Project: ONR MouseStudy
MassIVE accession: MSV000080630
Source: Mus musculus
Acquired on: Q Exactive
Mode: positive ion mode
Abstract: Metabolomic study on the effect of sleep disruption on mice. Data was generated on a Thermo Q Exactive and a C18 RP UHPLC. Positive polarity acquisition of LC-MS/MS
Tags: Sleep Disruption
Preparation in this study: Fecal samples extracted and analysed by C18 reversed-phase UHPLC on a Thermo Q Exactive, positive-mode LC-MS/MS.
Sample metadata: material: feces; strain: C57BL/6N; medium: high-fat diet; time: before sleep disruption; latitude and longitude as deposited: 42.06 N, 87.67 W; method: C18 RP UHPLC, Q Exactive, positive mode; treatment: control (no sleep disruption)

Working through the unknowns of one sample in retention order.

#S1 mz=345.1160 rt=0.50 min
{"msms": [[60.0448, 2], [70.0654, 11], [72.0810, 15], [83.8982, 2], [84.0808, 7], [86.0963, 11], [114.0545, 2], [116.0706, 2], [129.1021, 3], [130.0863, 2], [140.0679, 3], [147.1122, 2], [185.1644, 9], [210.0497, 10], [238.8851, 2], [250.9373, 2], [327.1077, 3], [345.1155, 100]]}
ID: Small ions: 147.1122 C6H15N2O2+, 130.0863 C6H12NO2+, 116.0706 C5H10NO2+, 114.0545 C5H8NO2+, 86.0963 C5H12N+, 84.0808 C5H10N+, 72.0810 C4H10N+, 70.0654 C4H8N+, 60.0448 C2H6NO+.

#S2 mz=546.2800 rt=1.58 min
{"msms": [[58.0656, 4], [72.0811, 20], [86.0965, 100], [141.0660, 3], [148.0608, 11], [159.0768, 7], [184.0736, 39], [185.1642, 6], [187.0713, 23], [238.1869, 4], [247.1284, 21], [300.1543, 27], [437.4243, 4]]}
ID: Small ions: 86.0965 C5H12N+, 72.0811 C4H10N+. Formula candidates: C28H40N3O8+ (93% of fragment height).

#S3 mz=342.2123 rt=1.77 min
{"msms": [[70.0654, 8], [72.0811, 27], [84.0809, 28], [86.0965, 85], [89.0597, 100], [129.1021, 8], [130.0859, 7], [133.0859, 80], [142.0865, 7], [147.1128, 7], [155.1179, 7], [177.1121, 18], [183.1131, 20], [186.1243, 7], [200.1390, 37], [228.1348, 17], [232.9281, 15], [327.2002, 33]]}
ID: Small ions: 147.1128 C6H15N2O2+, 142.0865 C7H12NO2+, 89.0597 C4H9O2+, 86.0965 C5H12N+, 84.0809 C5H10N+, 72.0811 C4H10N+, 70.0654 C4H8N+. Formula candidates: C14H32NO8+ (70% of fragment height); C15H28N5O4+ (89% of fragment height).

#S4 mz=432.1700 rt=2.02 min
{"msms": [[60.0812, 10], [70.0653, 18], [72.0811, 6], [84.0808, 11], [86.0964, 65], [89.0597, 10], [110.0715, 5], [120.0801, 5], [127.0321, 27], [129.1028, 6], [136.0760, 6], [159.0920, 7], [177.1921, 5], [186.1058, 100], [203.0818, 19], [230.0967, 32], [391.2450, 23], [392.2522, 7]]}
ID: Small ions: 159.0920 C10H11N2+, 136.0760 C8H10NO+, 129.1028 C6H13N2O+, 120.0801 C8H10N+, 89.0597 C4H9O2+, 86.0964 C5H12N+, 84.0808 C5H10N+, 72.0811 C4H10N+, 70.0653 C4H8N+, 60.0812 C3H10N+. Formula candidates: C20H26N5O4S+ (87% of fragment height).

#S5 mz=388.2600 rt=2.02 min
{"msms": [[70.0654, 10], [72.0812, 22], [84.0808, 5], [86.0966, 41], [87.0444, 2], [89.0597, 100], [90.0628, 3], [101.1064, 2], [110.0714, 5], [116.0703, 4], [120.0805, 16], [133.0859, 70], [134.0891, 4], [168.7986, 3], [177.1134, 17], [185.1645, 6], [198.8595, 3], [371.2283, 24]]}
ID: Small ions: 120.0805 C8H10N+, 89.0597 C4H9O2+, 86.0966 C5H12N+, 72.0812 C4H10N+, 70.0654 C4H8N+.

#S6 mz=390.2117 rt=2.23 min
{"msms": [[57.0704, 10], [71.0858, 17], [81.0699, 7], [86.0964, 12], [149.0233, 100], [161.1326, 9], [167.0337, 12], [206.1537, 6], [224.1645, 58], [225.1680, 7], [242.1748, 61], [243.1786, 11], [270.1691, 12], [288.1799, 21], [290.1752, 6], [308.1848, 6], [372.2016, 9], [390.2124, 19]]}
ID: Best ion formula, uncertain: C18H32NO8+. This spectrum alone may not be enough to confirm it.
Peak assignments: 57.0704 = C4H9+; 71.0858 = C5H11+; 81.0699 = C6H9+; 86.0964 = C5H12N+; 149.0233 = C8H5O3+; 161.1326 = C12H17+; 167.0337 = C8H7O4+; 206.1537 = C13H20NO+; 224.1645 = C13H22NO2+; 242.1748 = C13H24NO3+; 270.1691 = C14H24NO4+; 288.1799 = C14H26NO5+; 290.1752 = C17H24NO3+; 308.1848 = C17H26NO4+ (loss of CH6O4); 372.2016 = C18H30NO7+ (loss of H2O); 390.2124 = C18H32NO8+ precursor

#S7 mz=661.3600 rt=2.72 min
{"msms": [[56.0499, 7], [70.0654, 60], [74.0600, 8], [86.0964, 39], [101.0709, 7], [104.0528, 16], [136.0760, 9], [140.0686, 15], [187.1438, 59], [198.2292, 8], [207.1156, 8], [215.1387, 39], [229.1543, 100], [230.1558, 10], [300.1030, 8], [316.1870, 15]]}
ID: Small ions: 136.0760 C8H10NO+, 101.0709 C4H9N2O+, 86.0964 C5H12N+, 74.0600 C3H8NO+, 70.0654 C4H8N+, 56.0499 C3H6N+.

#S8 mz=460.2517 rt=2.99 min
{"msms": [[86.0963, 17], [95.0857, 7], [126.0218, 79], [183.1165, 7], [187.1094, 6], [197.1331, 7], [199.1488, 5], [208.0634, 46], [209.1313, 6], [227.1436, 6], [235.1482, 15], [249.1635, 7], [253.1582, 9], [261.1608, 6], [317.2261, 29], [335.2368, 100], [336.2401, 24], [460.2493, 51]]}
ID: Best ion formula, uncertain: C26H38NO4S+.
Possible structures for C26H41NO6S [M+H-2H2O]+ (probability): CC(CCC(=O)NCCS(=O)(=O)O)C1CCC2C3C(=O)CC4CC(O)CCC4(C)C3C=CC12C (in silico), p=0.12; other, p=0.88
Peak assignments: 86.0963 = C5H12N+; 95.0857 = C7H11+; 126.0218 = C2H8NO3S+; 183.1165 = C14H15+; 197.1331 = C15H17+; 199.1488 = C15H19+; 208.0634 = C7H14NO4S+; 209.1313 = C16H17+; 227.1436 = C16H19O+; 235.1482 = C18H19+; 249.1635 = C19H21+; 253.1582 = C18H21O+; 317.2261 = C24H29+; 335.2368 = C24H31O+; 460.2493 = C26H38NO4S+ precursor

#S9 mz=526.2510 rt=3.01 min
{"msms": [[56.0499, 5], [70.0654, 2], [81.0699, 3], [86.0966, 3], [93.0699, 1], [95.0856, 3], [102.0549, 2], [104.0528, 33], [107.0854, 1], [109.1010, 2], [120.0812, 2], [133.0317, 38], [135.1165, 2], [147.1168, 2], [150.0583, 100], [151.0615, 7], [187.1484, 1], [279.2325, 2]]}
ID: Best ion formula, uncertain: C26H37N3NaO7+. This ion alone may not settle the call. Much of the strong signal is not assigned to this ion.

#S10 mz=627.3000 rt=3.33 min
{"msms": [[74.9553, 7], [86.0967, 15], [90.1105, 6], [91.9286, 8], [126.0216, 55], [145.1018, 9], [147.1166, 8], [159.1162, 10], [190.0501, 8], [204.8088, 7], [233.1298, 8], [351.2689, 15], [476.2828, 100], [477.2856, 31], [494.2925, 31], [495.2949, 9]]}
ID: Likely formula C27H47NO10S2 ([M+NH4]+, ion C27H51N2O10S2+).
Peak assignments: 86.0967 = C5H12N+; 126.0216 = C2H8NO3S+; 145.1018 = C11H13+; 147.1166 = C11H15+; 159.1162 = C12H15+; 190.0501 = C10H8NO3+; 233.1298 = C13H17N2O2+; 476.2828 = C23H42NO9+

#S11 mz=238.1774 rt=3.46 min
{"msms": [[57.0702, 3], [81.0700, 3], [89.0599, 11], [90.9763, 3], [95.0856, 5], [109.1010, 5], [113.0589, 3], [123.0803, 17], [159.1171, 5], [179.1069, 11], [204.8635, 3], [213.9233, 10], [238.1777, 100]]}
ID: Likely formula C12H25NO2 ([M+Na]+, ion C12H25NNaO2+). This ion alone may not settle the call.
Peak assignments: 57.0702 = C4H9+; 81.0700 = C6H9+; 95.0856 = C7H11+; 109.1010 = C8H13+; 113.0589 = C6H9O2+; 123.0803 = C8H11O+; 238.1777 = C12H25NNaO2+ precursor

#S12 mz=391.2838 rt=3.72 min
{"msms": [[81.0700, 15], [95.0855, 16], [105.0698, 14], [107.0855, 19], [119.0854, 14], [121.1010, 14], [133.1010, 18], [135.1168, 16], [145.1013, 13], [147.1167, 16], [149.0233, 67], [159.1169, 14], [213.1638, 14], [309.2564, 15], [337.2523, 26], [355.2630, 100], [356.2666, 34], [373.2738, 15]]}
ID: Likely 12-Ketolithocholic acid, CC(CCC(=O)O)C1CCC2C3CCC4CC(O)CCC4(C)C3CC(=O)C12C or a close isomer (C24H38O4, [M+H]+).
Possible structures for C24H38O4 [M+H]+ (probability): 12-Ketolithocholic acid, CC(CCC(=O)O)C1CCC2C3CCC4CC(O)CCC4(C)C3CC(=O)C12C, p=0.28; 3beta-Hydroxy-11-oxo-5beta-cholan-24-oic Acid, CC(CCC(=O)O)C1CCC2C3CCC4CC(O)CCC4(C)C3C(=O)CC12C, p=0.12; 3alpha,7beta-Dihydroxy-5beta-chol-22-en-24-oic Acid, CC(C=CC(=O)O)C1CCC2C3C(O)CC4CC(O)CCC4(C)C3CCC12C, p=0.06; 7beta-Hydroxy-12-oxo-5beta-cholan-24-oic Acid, CC(CCC(=O)O)C1CCC2C3C(O)CC4CCCCC4(C)C3CC(=O)C12C, p=0.05; other, p=0.49
Peak assignments: 81.0700 = C6H9+; 95.0855 = C7H11+; 105.0698 = C8H9+; 107.0855 = C8H11+; 119.0854 = C9H11+; 121.1010 = C9H13+; 133.1010 = C10H13+; 135.1168 = C10H15+; 145.1013 = C11H13+; 147.1167 = C11H15+; 149.0233 = C8H5O3+; 159.1169 = C12H15+; 213.1638 = C16H21+; 309.2564 = C23H33+ (loss of CH6O4); 337.2523 = C24H33O+ (loss of 3 H2O); 355.2630 = C24H35O2+ (loss of 2 H2O); 373.2738 = C24H37O3+ (loss of H2O)

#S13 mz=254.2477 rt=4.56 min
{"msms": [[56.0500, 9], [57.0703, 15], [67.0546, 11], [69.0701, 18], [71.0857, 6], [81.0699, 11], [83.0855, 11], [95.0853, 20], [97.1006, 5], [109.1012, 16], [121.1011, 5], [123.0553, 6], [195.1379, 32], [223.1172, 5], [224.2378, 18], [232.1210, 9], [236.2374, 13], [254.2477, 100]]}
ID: The ion is C16H32NO+.
Peak assignments: 56.0500 = C3H6N+; 57.0703 = C4H9+; 67.0546 = C5H7+; 69.0701 = C5H9+; 71.0857 = C5H11+; 81.0699 = C6H9+; 83.0855 = C6H11+; 95.0853 = C7H11+; 97.1006 = C7H13+; 109.1012 = C8H13+; 121.1011 = C9H13+; 224.2378 = C15H30N+ (loss of CH2O); 236.2374 = C16H30N+ (loss of H2O); 254.2477 = C16H32NO+ precursor

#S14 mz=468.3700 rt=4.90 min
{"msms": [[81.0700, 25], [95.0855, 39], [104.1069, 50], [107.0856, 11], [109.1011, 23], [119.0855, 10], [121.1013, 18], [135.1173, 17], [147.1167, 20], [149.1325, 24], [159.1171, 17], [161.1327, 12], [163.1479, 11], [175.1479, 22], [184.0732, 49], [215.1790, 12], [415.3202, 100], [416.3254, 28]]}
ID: Small ions: 163.1479 C12H19+, 161.1327 C12H17+, 159.1171 C12H15+, 149.1325 C11H17+, 147.1167 C11H15+, 135.1173 C10H15+, 121.1013 C9H13+, 119.0855 C9H11+, 109.1011 C8H13+, 107.0856 C8H11+, 104.1069 C5H14NO+, 95.0855 C7H11+, 81.0700 C6H9+.

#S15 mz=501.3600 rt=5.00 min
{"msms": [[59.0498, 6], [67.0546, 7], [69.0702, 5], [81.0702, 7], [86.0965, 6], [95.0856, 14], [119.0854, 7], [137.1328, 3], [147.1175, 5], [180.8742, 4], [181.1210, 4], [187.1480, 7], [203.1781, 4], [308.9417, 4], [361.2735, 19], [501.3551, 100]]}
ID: Small ions: 147.1175 C11H15+, 137.1328 C10H17+, 119.0854 C9H11+, 95.0856 C7H11+, 86.0965 C5H12N+, 81.0702 C6H9+, 69.0702 C5H9+, 67.0546 C5H7+, 59.0498 C3H7O+.

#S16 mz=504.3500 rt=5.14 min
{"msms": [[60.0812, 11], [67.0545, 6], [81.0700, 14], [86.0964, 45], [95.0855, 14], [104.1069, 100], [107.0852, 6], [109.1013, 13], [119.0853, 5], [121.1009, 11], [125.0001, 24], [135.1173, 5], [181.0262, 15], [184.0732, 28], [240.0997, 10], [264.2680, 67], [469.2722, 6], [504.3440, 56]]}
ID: Small ions: 135.1173 C10H15+, 121.1009 C9H13+, 119.0853 C9H11+, 109.1013 C8H13+, 107.0852 C8H11+, 104.1069 C5H14NO+, 95.0855 C7H11+, 86.0964 C5H12N+, 81.0700 C6H9+, 67.0545 C5H7+, 60.0812 C3H10N+.

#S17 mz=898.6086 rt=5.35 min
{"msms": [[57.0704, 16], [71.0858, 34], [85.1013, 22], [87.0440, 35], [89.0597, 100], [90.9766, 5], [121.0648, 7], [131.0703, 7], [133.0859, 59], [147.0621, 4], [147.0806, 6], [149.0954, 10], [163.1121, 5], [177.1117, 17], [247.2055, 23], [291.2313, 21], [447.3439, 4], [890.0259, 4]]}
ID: [M+NH4]+ of C45H84O16; a weak lead is CCCCCCCCCc1ccc(OCCOCCOCCOCCOCCOCCOCCOCCOCCOCCOCCOCCOCCOCCOCCO)cc1 or something close to it.
Possible structures for C45H84O16 [M+NH4]+ (probability): CCCCCCCCCc1ccc(OCCOCCOCCOCCOCCOCCOCCOCCOCCOCCOCCOCCOCCOCCOCCO)cc1, p=0.39; CCC(C)CCC(CC)c1ccc(OCCOCCOCCOCCOCCOCCOCCOCCOCCOCCOCCOCCOCCOCCOCCO)cc1, p=0.04; other, p=0.57
Peak assignments: 57.0704 = C4H9+; 71.0858 = C5H11+; 85.1013 = C6H13+; 87.0440 = C4H7O2+; 89.0597 = C4H9O2+; 121.0648 = C8H9O+; 131.0703 = C6H11O3+; 133.0859 = C6H13O3+; 147.0806 = C10H11O+; 149.0954 = C10H13O+; 163.1121 = C11H15O+; 177.1117 = C8H17O4+; 247.2055 = C17H27O+; 291.2313 = C19H31O2+

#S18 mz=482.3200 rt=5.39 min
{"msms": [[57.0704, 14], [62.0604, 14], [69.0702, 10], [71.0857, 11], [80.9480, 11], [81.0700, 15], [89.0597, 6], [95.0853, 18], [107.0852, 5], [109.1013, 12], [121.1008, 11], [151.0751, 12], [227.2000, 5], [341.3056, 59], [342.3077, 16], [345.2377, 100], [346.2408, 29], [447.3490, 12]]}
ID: Small ions: 121.1008 C9H13+, 109.1013 C8H13+, 107.0852 C8H11+, 95.0853 C7H11+, 89.0597 C4H9O2+, 81.0700 C6H9+, 71.0857 C5H11+, 69.0702 C5H9+, 62.0604 C2H8NO+, 57.0704 C4H9+.

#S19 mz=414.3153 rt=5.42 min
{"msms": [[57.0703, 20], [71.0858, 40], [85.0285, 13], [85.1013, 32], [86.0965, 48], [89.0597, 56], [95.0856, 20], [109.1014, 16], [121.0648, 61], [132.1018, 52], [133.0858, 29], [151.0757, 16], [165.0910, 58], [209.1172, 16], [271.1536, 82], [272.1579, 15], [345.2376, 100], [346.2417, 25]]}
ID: Small ions: 109.1014 C8H13+, 95.0856 C7H11+, 89.0597 C4H9O2+, 86.0965 C5H12N+, 85.1013 C6H13+, 85.0285 C4H5O2+, 71.0858 C5H11+, 57.0703 C4H9+.

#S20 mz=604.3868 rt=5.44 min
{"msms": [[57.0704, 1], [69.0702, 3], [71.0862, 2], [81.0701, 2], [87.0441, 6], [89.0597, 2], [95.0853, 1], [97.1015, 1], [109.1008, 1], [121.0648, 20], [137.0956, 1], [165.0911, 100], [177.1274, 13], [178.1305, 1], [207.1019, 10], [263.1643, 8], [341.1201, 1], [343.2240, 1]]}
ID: Small ions: 87.0441 C4H7O2+. Formula candidates: C34H54NO8+ (93% of fragment height).

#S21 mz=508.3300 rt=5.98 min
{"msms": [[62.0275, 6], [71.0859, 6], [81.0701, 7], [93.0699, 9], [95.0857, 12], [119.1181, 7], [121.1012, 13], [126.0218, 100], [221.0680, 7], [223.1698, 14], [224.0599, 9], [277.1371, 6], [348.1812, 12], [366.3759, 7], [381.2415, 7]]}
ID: Small ions: 121.1012 C9H13+, 119.1181 C5H15N2O+, 95.0857 C7H11+, 93.0699 C7H9+, 81.0701 C6H9+, 71.0859 C5H11+.

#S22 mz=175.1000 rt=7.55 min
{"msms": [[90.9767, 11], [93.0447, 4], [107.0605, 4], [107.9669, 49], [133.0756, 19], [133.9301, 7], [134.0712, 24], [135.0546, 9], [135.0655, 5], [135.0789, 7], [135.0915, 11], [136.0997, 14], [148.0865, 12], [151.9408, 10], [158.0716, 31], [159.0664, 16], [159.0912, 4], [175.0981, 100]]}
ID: Best ion formula, uncertain: C9H11N4+.
Peak assignments: 93.0447 = C5H5N2+ (loss of C4H6N2); 107.0605 = C6H7N2+ (loss of C3H4N2); 133.0756 = C8H9N2+ (loss of CH2N2); 134.0712 = C7H8N3+ (loss of C2H3N); 135.0655 = C6H7N4+ (loss of C3H4); 135.0789 = C7H9N3+•; 135.0915 = C8H11N2+ (loss of CN2); 148.0865 = C8H10N3+ (loss of HCN); 158.0716 = C9H8N3+ (loss of NH3); 159.0664 = C8H7N4+ (loss of CH4); 175.0981 = C9H11N4+ precursor

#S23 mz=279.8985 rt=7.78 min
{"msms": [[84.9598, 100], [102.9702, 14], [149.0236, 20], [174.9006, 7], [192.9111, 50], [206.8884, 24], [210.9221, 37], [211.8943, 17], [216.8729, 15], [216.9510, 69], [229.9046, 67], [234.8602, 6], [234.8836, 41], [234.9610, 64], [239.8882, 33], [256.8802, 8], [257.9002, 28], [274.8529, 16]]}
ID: Reads as inorganic or metal-containing ion.
